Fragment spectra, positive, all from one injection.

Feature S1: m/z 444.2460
• pk 70.065 999 C4H8N+
• pk 72.081 183 C4H10N+
• pk 84.044 127 C4H6NO+
• pk 84.081 168 C5H10N+
• pk 86.096 813 C5H12N+
• pk 110.071 372 C5H8N3+
• pk 115.087 122 C5H11N2O+
• pk 116.071 82 C5H10NO2+
• pk 122.071 370 C6H8N3+
• pk 129.102 338 C6H13N2O+
• pk 156.077 450 C6H10N3O2+
• pk 156.113 84 C7H14N3O+
• pk 158.092 107 C6H12N3O2+
• pk 175.119 386 C6H15N4O2+
• pk 183.150 194 C10H19N2O+
• pk 211.155 113 C10H19N4O+
• pk 215.140 90 C10H19N2O3+
• pk 216.099 110 C8H14N3O4+
• pk 217.082 99 C8H13N2O5+
• pk 226.119 133 C10H16N3O3+
• pk 271.177 155 C12H23N4O3+
• pk 331.163 126
Identity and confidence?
Ion C19H34N5O7+, likely [M+H]+ of C19H33N5O7; structure open. (p = 0.86). It comes off at 1.9 min.

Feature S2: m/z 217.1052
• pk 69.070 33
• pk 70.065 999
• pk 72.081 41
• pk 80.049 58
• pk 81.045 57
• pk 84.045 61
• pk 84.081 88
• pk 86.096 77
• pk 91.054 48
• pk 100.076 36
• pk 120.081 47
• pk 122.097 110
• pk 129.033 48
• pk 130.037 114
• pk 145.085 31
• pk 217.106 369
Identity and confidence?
Fragments with one fitting formula: 122.097 C8H12N+, 86.096 C5H12N+, 84.081 C5H10N+, 84.045 C4H6NO+, 81.045 C4H5N2+, 80.049 C5H6N+, 70.065 C4H8N+. Formula: undetermined. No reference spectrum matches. It comes off at 1.9 min.

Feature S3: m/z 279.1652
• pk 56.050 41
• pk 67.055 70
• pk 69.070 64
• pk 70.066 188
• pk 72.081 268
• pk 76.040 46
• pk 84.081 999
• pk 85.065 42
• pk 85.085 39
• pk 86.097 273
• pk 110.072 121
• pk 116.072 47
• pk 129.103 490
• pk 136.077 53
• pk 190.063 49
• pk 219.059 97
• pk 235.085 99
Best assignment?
Fragments with one fitting formula: 86.097 C5H12N+, 84.081 C5H10N+, 72.081 C4H10N+, 70.066 C4H8N+, 69.070 C5H9+, 67.055 C5H7+. Formula: undetermined. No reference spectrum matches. It comes off at 1.9 min.

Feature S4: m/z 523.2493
• pk 70.065 641 C4H8N+
• pk 72.081 118 C4H10N+
• pk 84.044 102 C4H6NO+
• pk 84.081 260 C5H10N+
• pk 86.096 225 C5H12N+
• pk 110.071 149 C5H8N3+
• pk 122.071 93 C6H8N3+
• pk 129.102 385 C6H13N2O+
• pk 136.076 98 C8H10NO+
• pk 166.053 98 C11H6N2+•
• pk 242.101 131
• pk 243.103 111 C18H13N+•
• pk 277.168 82 C17H22N2Na+
• pk 293.160 288
• pk 321.154 366
• pk 322.101 121 C12H17N3NaO6+
• pk 339.166 187 C15H23N4O5+
• pk 418.204 104
• pk 436.219 393 C20H30N5O6+ (CH6NNaO2 lost)
• pk 461.255 148
• pk 505.242 141
• pk 523.252 999 precursor
Which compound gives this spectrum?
Ion C21H36N6NaO8+, likely [M+Na]+ of C21H36N6O8; structure open. Class: Polypeptides. This scan alone may not settle the call. (p = 0.90). It comes off at 1.9 min.

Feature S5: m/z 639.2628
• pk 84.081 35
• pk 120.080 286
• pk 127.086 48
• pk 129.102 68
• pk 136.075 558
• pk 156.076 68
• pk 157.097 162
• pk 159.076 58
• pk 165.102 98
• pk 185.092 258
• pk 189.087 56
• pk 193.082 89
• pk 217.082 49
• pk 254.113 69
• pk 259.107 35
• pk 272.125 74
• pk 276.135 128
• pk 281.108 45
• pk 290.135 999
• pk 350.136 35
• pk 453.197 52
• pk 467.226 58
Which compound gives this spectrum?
Fragments with one fitting formula: 159.076 C6H11N2O3+, 156.076 C6H10N3O2+, 120.080 C8H10N+. Formula: undetermined. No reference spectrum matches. It comes off at 1.9 min.

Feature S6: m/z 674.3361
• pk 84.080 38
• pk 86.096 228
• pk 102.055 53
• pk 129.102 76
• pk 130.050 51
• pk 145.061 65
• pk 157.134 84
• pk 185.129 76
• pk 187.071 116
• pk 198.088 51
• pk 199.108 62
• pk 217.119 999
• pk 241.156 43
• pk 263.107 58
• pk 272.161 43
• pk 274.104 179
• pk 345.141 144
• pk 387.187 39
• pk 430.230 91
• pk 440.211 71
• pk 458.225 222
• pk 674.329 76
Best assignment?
Fragments with one fitting formula: 157.134 C8H17N2O+, 145.061 C5H9N2O3+, 130.050 C5H8NO3+, 102.055 C4H8NO2+, 86.096 C5H12N+. Formula: undetermined. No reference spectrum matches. It comes off at 1.9 min.

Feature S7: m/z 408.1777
• pk 70.065 999 C4H8N+
• pk 86.096 41 C5H12N+
• pk 122.071 51 C6H8N3+
• pk 129.102 35
• pk 136.076 278 C8H10NO+
• pk 148.060 40
• pk 169.134 56 C9H17N2O+
• pk 233.129 96 C13H17N2O2+
• pk 245.113 761 C10H17N2O5+
• pk 261.124 43 C14H17N2O3+
Identity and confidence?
[M+H]+ of C19H25N3O7; probably Tyr-Pro-Glu, NC(Cc1ccc(O)cc1)C(=O)N1CCCC1C(=O)NC(CCC(=O)O)C(=O)O or a near isomer. Class: Polypeptides. (p = 0.77). It comes off at 2.0 min.
Chance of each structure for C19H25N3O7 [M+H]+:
- Tyr-Pro-Glu, NC(Cc1ccc(O)cc1)C(=O)N1CCCC1C(=O)NC(CCC(=O)O)C(=O)O, p=0.77
- other, p=0.23

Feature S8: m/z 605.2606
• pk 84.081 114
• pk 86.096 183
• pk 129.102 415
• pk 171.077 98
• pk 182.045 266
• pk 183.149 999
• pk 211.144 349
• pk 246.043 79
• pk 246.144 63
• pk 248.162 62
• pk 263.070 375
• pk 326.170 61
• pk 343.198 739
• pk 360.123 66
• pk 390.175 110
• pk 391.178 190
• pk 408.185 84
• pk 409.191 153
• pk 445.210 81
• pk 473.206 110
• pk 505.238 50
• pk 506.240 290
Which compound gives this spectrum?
Fragments with one fitting formula: 171.077 C7H11N2O3+, 129.102 C6H13N2O+, 86.096 C5H12N+, 84.081 C5H10N+. Formula: undetermined. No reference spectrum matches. It comes off at 2.0 min.

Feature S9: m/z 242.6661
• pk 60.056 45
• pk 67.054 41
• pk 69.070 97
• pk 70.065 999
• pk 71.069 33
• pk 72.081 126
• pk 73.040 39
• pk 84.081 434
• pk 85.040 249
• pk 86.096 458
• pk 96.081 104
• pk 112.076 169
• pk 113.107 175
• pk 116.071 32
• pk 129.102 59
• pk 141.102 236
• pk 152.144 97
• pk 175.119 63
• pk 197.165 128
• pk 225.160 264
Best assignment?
Formula: undetermined. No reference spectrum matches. It comes off at 2.0 min.

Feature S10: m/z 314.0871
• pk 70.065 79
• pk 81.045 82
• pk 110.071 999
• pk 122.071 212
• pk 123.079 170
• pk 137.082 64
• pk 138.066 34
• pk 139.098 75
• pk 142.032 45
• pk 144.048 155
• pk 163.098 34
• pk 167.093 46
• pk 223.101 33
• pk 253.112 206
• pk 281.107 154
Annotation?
Fragments with one fitting formula: 139.098 C6H11N4+, 137.082 C6H9N4+, 122.071 C6H8N3+, 110.071 C5H8N3+, 81.045 C4H5N2+, 70.065 C4H8N+. Formula: undetermined. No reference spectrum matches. It comes off at 2.0 min.

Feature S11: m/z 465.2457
• pk 70.065 679 C4H8N+
• pk 84.044 559 C4H6NO+
• pk 84.081 708 C5H10N+
• pk 86.096 222 C5H12N+
• pk 110.071 93 C5H8N3+
• pk 116.071 110 C5H10NO2+
• pk 129.066 433 C5H9N2O2+
• pk 129.102 999 C6H13N2O+
• pk 139.087 76 C7H11N2O+
• pk 156.077 272 C6H10N3O2+
• pk 165.139 102 C10H17N2+
• pk 166.054 174 C11H6N2+•
• pk 181.134 414 C10H17N2O+
• pk 195.077 92 C9H11N2O3+
• pk 212.104 99 C9H14N3O3+
• pk 225.124 418 C11H17N2O3+
• pk 226.156 100 C11H20N3O2+
• pk 240.099 77 C10H14N3O4+
• pk 240.135 77
• pk 253.130 87 C11H17N4O3+
• pk 254.151 560 C12H20N3O3+
• pk 465.248 328 precursor
Best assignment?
Best ion formula, uncertain: C21H33N6O6+. This scan alone may not settle the call. (p = 0.77). It comes off at 2.0 min.

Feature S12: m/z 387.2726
• pk 69.070 67 C5H9+
• pk 70.065 894 C4H8N+
• pk 72.081 328 C4H10N+
• pk 84.044 142 C4H6NO+
• pk 84.081 277 C5H10N+
• pk 86.096 936 C5H12N+
• pk 110.071 105 C5H8N3+
• pk 115.086 106 C5H11N2O+
• pk 116.070 147 C5H10NO2+
• pk 122.071 90 C6H8N3+
• pk 129.102 217 C6H13N2O+
• pk 141.102 125 C7H13N2O+
• pk 142.097 146 C6H12N3O+
• pk 158.092 202 C6H12N3O2+
• pk 169.098 74 C8H13N2O2+
• pk 175.119 999 C6H15N4O2+
• pk 183.150 80 C10H19N2O+
• pk 185.165 257 C10H21N2O+
• pk 187.108 181 C8H15N2O3+
• pk 257.162 98
• pk 272.173 128 C11H22N5O3+
• pk 387.274 185 precursor
Which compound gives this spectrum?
[M+H]+ of C17H34N6O4; a weak lead is isoleucylvalylarginine, CCC(C)C(N)C(=O)NC(C(=O)NC(CCCN=C(N)N)C(=O)O)C(C)C or something close to it. Class: Polypeptides. (p = 0.52). It comes off at 2.0 min.
Chance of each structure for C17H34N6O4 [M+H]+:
- isoleucylvalylarginine, CCC(C)C(N)C(=O)NC(C(=O)NC(CCCN=C(N)N)C(=O)O)C(C)C, p=0.19
- leucylvalylarginine, CC(C)CC(N)C(=O)NC(C(=O)NC(CCCNC(=N)N)C(=O)O)C(C)C, p=0.08
- valylleucylarginine, CC(C)CC(NC(=O)C(N)C(C)C)C(=O)NC(CCCN=C(N)N)C(=O)O, p=0.05
- VIR, CCC(C)C(NC(=O)C(N)C(C)C)C(=O)NC(CCCN=C(N)N)C(=O)O, p=0.05
- other, p=0.63

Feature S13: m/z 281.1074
• pk 70.065 106 C4H8N+
• pk 81.044 580 C4H5N2+
• pk 82.052 37
• pk 84.044 37
• pk 84.081 180 C5H10N+
• pk 86.096 44 C5H12N+
• pk 96.055 37
• pk 110.071 671 C5H8N3+
• pk 114.091 33
• pk 115.075 42 C6H11O2+
• pk 120.081 111 C8H10N+
• pk 122.071 612 C6H8N3+
• pk 123.079 999 C6H9N3+•
• pk 124.087 541 C6H10N3+
• pk 129.102 34
• pk 137.082 149 C6H9N4+
• pk 139.098 412 C6H11N4+
• pk 144.048 61 C6H10NOS+
• pk 165.077 135 C7H9N4O+
• pk 167.093 339 C7H11N4O+
• pk 221.140 34
• pk 281.107 37 precursor
Annotation?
Ion C12H17N4O2S+, likely [M+H]+ of C12H16N4O2S; structure open. Class: Diazines. (p = 0.86). It comes off at 2.0 min.
Chance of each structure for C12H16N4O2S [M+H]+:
- Cc1ncc(Cn2c(C)c(CCO)sc2=O)c(N)n1, p=0.20
- other, p=0.80

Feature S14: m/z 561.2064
• pk 81.045 39
• pk 110.071 457 C5H8N3+
• pk 122.071 133 C6H8N3+
• pk 123.079 400 C6H9N3+•
• pk 124.087 721 C6H10N3+
• pk 139.098 160 C6H11N4+
• pk 167.093 999 C7H11N4O+
• pk 221.140 43
• pk 236.086 42 C11H14N3OS+
• pk 249.135 33
• pk 253.112 31
• pk 395.121 553
Best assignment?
Ion C24H33N8O4S2+, likely [2M+H]+ of C12H16N4O2S; structure open. Class: Diazines. Another ion of the same compound would help confirm this. (p = 0.73). It comes off at 2.0 min.

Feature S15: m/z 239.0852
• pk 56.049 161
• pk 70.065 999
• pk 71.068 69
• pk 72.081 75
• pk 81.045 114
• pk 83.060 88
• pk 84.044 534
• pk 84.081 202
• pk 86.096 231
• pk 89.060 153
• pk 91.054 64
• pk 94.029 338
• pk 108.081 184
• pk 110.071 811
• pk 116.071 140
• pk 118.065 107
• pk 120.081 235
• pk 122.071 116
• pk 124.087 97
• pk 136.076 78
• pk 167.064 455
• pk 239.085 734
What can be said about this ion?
Fragments with one fitting formula: 136.076 C8H10NO+, 120.081 C8H10N+, 118.065 C8H8N+, 108.081 C7H10N+, 91.054 C7H7+, 86.096 C5H12N+, 84.081 C5H10N+, 84.044 C4H6NO+, 83.060 C4H7N2+, 81.045 C4H5N2+, 72.081 C4H10N+, 70.065 C4H8N+, 56.049 C3H6N+. Formula: undetermined. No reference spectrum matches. It comes off at 2.0 min.

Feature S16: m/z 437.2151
• pk 70.065 336 C4H8N+
• pk 72.081 35
• pk 84.044 40
• pk 84.081 94 C5H10N+
• pk 86.096 359 C5H12N+
• pk 95.060 32
• pk 110.071 984 C5H8N3+
• pk 112.087 34
• pk 120.081 43 C8H10N+
• pk 124.039 37
• pk 129.102 85 C6H13N2O+
• pk 136.076 31
• pk 156.077 999 C6H10N3O2+
• pk 175.119 103 C6H15N4O2+
• pk 229.155 38
• pk 255.110 60 C10H15N4O4+
• pk 290.147 149
• pk 305.161 34
• pk 322.188 71 C15H24N5O3+
• pk 437.217 170 precursor
What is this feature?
Best ion formula, uncertain: C19H29N6O6+. (p = 0.70). It comes off at 2.0 min.

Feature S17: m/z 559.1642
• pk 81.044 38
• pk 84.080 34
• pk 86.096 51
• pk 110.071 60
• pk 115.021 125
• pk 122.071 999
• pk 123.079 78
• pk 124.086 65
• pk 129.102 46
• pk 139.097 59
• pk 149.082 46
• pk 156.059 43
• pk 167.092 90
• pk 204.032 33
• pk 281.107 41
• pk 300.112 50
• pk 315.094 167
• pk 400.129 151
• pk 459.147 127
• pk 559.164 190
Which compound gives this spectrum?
Fragments with one fitting formula: 139.097 C6H11N4+, 124.086 C6H10N3+, 122.071 C6H8N3+, 110.071 C5H8N3+, 86.096 C5H12N+. Formula: undetermined. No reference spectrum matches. It comes off at 2.0 min.

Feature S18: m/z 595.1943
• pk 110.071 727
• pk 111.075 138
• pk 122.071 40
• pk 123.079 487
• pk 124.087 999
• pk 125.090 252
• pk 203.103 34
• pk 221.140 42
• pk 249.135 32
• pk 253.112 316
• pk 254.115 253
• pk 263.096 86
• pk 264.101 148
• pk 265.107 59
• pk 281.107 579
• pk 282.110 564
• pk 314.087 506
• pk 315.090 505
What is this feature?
Fragments with one fitting formula: 124.087 C6H10N3+, 110.071 C5H8N3+. Formula: undetermined. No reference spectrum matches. It comes off at 2.0 min.

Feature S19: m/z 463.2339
• pk 70.065 524 C4H8N+
• pk 84.081 74 C5H10N+
• pk 86.096 990 C5H12N+
• pk 87.079 79
• pk 110.071 81 C5H8N3+
• pk 115.087 109 C5H11N2O+
• pk 116.071 107 C5H10NO2+
• pk 129.102 74 C6H13N2O+
• pk 153.103 119 C8H13N2O+
• pk 158.093 271 C6H12N3O2+
• pk 175.119 526 C6H15N4O2+
• pk 181.098 228 C9H13N2O2+
• pk 183.150 100 C10H19N2O+
• pk 197.129 80 C10H17N2O2+
• pk 221.129 131 C12H17N2O2+
• pk 245.096 199
• pk 271.178 96
• pk 294.182 129 C15H24N3O3+
• pk 343.173 113 C13H23N6O5+
• pk 358.180 101 C16H28N3O4S+
• pk 399.236 999 C17H31N6O5+ (CH4OS lost)
• pk 463.234 360 precursor
Best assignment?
Best ion formula, uncertain: C18H35N6O6S+. (p = 0.72). It comes off at 2.0 min.

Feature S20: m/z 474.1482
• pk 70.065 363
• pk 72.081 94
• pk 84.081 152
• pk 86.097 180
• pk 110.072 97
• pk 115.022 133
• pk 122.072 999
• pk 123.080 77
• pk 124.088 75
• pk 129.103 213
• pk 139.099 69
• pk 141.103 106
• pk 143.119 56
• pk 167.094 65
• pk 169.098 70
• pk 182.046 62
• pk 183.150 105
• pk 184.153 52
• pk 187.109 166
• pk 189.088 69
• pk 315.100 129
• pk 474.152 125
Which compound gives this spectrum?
Fragments with one fitting formula: 143.119 C7H15N2O+, 129.103 C6H13N2O+, 86.097 C5H12N+, 84.081 C5H10N+, 72.081 C4H10N+, 70.065 C4H8N+. Formula: undetermined. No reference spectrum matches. It comes off at 2.1 min.

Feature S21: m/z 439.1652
• pk 70.065 140 C4H8N+
• pk 72.081 68 C4H10N+
• pk 81.045 53 C4H5N2+
• pk 84.044 37
• pk 84.081 73 C5H10N+
• pk 86.096 66 C5H12N+
• pk 110.071 135 C5H8N3+
• pk 122.071 999 C6H8N3+
• pk 123.079 114 C6H9N3+•
• pk 129.037 63 C6H9OS+
• pk 129.102 52 C6H13N2O+
• pk 139.098 77 C6H11N4+
• pk 152.082 32
• pk 167.093 47 C7H11N4O+
• pk 180.077 34
• pk 273.081 52 C7H14N4NaO6+
• pk 439.166 120 precursor
Annotation?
Best ion formula, uncertain: C17H28N4NaO6S+. Another ion of the same compound would help confirm this. (p = 0.52). It comes off at 2.1 min.

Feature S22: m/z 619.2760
• pk 86.096 44 C5H12N+
• pk 101.023 48 C4H5O3+
• pk 130.050 127 C5H8NO3+
• pk 147.076 407 C5H11N2O3+
• pk 164.034 50 C8H6NO3+
• pk 171.077 76 C7H11N2O3+
• pk 182.045 323 C8H8NO4+
• pk 183.149 999 C10H19N2O+
• pk 211.144 231 C11H19N2O2+
• pk 246.043 82
• pk 260.161 113 C11H22N3O4+
• pk 263.070 417
• pk 339.203 30
• pk 357.213 842
• pk 360.122 59 C14H22N3O6S+
• pk 409.208 32
• pk 445.211 130
• pk 473.206 165 C20H33N4O7S+
Which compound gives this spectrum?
Best ion formula, uncertain: C25H43N6O10S+. (p = 0.56). It comes off at 2.1 min.

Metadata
Source: Escherichia coli
Mass spectrometer: Orbitrap ID-X
Preparation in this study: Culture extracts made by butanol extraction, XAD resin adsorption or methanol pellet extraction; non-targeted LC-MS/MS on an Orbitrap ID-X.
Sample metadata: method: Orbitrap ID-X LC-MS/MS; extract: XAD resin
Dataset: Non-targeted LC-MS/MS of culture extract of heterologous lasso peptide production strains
